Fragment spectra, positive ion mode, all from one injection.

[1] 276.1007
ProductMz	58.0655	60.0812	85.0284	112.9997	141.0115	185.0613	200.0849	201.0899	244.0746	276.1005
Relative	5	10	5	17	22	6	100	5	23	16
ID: Candidate ion formulas, none certain: C10H18N3O4S+ 0.46. Neutral losses: CH4O to 244.0746. Low-mass fragments fit 85.0284 C4H5O2+, 60.0812 C3H10N+, 58.0655 C3H8N+. tR 0.3 min.

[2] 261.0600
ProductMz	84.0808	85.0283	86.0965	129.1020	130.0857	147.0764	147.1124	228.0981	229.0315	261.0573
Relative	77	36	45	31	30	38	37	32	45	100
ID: Neutral losses: C6H8O6 to 85.0283. Low-mass fragments fit 85.0283 C4H5O2+. tR 0.3 min.

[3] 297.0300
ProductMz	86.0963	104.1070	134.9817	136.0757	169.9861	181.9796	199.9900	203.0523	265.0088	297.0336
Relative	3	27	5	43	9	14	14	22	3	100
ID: Low-mass fragments fit 86.0963 C5H12N+. tR 0.3 min.

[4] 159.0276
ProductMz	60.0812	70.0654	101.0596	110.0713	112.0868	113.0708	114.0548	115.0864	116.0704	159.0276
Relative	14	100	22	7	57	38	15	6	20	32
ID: Ion formula probably C5H4N4NaO+. May be an in-source fragment. Some main peaks are unassigned, so the spectrum may be mixed. tR 0.3 min.

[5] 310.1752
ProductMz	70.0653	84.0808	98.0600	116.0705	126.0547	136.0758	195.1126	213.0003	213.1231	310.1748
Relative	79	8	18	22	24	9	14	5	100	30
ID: [M+H]+ of C15H23N3O4; probably Pro-Pro-Pro, O=C(O)C1CCCN1C(=O)C1CCCN1C(=O)C1CCCN1 or a near isomer. Confidence 0.78. tR 0.4 min.
Peaks:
70.0653 C4H8N+
84.0808 C5H10N+
98.0600 C5H8NO+
116.0705 C5H10NO2+
126.0547 C6H8NO2+
136.0758 C8H10NO+
195.1126 C10H15N2O2+
213.1231 C10H17N2O3+ (C5H7NO lost)
310.1748 C15H24N3O4+ precursor
Ranked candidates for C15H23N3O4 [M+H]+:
Pro-Pro-Pro, O=C(O)C1CCCN1C(=O)C1CCCN1C(=O)C1CCCN1 (78%)
other (22%)

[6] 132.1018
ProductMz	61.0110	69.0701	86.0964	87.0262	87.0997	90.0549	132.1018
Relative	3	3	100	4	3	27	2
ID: [M+H]+ of C6H13NO2; a weak lead is Leucine, CC(C)CC(N)C(=O)O or something close to it. Likely class: Carboxylic acids and derivatives. Confidence 0.55. tR 0.4 min.
Peaks:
86.0964 C5H12N+ (CH2O2 lost)
90.0549 C3H8NO2+ (C3H6 lost)
132.1018 C6H14NO2+ precursor
Ranked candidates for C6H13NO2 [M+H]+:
Leucine, CC(C)CC(N)C(=O)O (55%)
Isoleucine, CCC(C)C(N)C(=O)O (6%)
other (39%)

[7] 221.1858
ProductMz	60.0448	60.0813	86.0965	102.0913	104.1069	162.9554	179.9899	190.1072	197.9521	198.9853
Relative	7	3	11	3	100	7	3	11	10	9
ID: Candidate ion formulas, none certain: C10H25N2O3+ 0.28. Low-mass fragments fit 104.1069 C5H14NO+, 86.0965 C5H12N+, 60.0448 C2H6NO+. Commonly read as 104.1069 (choline), though other structures fit. tR 0.3 min.

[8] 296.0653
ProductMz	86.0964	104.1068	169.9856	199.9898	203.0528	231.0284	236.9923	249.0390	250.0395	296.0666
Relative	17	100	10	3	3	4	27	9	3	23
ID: Likely Glycero-3-phosphocholine, C[N+](C)(C)CCOP(=O)([O-])OCC(O)CO (C8H20NO6P, [M+K]+). Likely class: Glycerophospholipids. Confidence 0.82. tR 0.3 min.
Peaks:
86.0964 C5H12N+
104.1068 C5H14NO+ choline
236.9923 C5H11KO6P+ (*CCOP(=O)([O-])OCC(O)CO)
296.0666 C8H20KNO6P+ precursor
Ranked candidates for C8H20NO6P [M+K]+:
Glycero-3-phosphocholine, C[N+](C)(C)CCOP(=O)([O-])OCC(O)CO (82%)
other (18%)

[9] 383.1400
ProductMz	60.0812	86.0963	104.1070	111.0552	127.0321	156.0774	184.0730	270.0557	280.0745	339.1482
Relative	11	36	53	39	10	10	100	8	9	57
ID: Low-mass fragments fit 111.0552 C5H7N2O+, 104.1070 C5H14NO+, 86.0963 C5H12N+, 60.0812 C3H10N+. Commonly read as 104.1070 (choline), though other structures fit. tR 0.4 min.

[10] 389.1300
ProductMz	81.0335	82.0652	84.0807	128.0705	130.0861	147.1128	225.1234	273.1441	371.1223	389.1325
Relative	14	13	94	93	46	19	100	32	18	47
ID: Likely formula C12H25N2O10P ([M+H]+, ion C12H26N2O10P+). Confidence 0.83. tR 0.3 min.
Peaks:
81.0335 C5H5O+
82.0652 C5H8N+
84.0807 C5H10N+
128.0705 C6H10NO2+
130.0861 C6H12NO2+
147.1128 C6H15N2O2+
225.1234 C11H17N2O3+
371.1223 C12H24N2O9P+ (H2O lost)
389.1325 C12H26N2O10P+ precursor
Ranked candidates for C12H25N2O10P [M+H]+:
Fructoselysine 6-phosphate, NC(CCCCNCC(=O)C(O)C(O)C(O)COP(=O)(O)O)C(=O)O (30%)
NC(CCCCNCC(=O)C(OP(=O)(O)O)C(O)C(O)CO)C(=O)O (in silico) (5%)
NCCCCC(NCC(=O)C(OP(=O)(O)O)C(O)C(O)CO)C(=O)O (4%)
other (61%)

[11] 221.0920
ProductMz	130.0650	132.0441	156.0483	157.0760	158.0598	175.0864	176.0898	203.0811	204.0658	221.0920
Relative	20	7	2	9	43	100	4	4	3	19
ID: [M+H]+ of C11H12N2O3; best candidate, uncertain: Oxindolylalanine, NC(CC1C(=O)Nc2ccccc21)C(=O)O. Likely class: Indoles and derivatives. Confidence 0.64. tR 0.4 min.
Peaks:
130.0650 C9H8N+ (C2H5NO3 lost)
132.0441 C8H6NO+ (C3H7NO2 lost)
157.0760 C10H9N2+ (CH2O2 + H2O lost)
158.0598 C10H8NO+ (CH5NO2 lost)
175.0864 C10H11N2O+ (CH2O2 lost)
203.0811 C11H11N2O2+ (H2O lost)
221.0920 C11H13N2O3+ precursor
Ranked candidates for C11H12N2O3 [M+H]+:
Oxindolylalanine, NC(CC1C(=O)Nc2ccccc21)C(=O)O (64%)
O=C(O)C1CC2c3ccccc3NOC2N1 (4%)
2-(3-amino-2-oxo-3,4-dihydro-1H-quinolin-4-yl)acetic acid, NC1C(=O)Nc2ccccc2C1CC(=O)O (4%)
O=C(O)C1CC2(O)c3ccccc3NC2N1 (3%)
other (25%)

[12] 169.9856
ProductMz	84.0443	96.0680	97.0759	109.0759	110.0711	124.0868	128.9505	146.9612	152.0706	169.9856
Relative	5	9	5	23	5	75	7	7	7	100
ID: Reads as inorganic or metal-containing ion. This scan alone may not settle the call. Confidence 0.78. tR 0.3 min.

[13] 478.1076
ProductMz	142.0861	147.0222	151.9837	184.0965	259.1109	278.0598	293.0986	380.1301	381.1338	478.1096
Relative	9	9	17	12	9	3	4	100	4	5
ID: Neutral losses: H3PO4 to 380.1301. Low-mass fragments fit 142.0861 C7H12NO2+. tR 0.4 min.

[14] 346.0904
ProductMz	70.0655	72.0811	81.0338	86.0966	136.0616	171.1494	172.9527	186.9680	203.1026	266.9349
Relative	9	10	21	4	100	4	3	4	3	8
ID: [M+H]+ of C11H16N5O6P; a weak lead is COP(=O)(O)OCC1OC(n2cnc3c(N)ncnc32)CC1O or something close to it. Likely class: Purine nucleotides. Confidence 0.51. tR 0.4 min.
Peaks:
70.0655 C4H8N+
72.0811 C4H10N+
81.0338 C5H5O+
136.0616 C5H6N5+
Ranked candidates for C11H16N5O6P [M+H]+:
COP(=O)(O)OCC1OC(n2cnc3c(N)ncnc32)CC1O (13%)
COC1CC(n2cnc3c(N)ncnc32)OC1COP(=O)(O)O (13%)
other (74%)

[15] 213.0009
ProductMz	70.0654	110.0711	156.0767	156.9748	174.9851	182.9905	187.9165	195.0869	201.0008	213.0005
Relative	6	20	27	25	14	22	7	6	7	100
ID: Reads as metal adduct ion. Confidence 0.59. tR 0.3 min.

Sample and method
Sample origin: Mus musculus
Acquired on: Q Exactive
Material: kidney
Method: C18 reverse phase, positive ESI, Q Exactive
Extract: methanol-water (1:1)
Sex: female
Study: ABX 3D Mouse Plates 17-21
Keywords: Antibiotics, mouse models
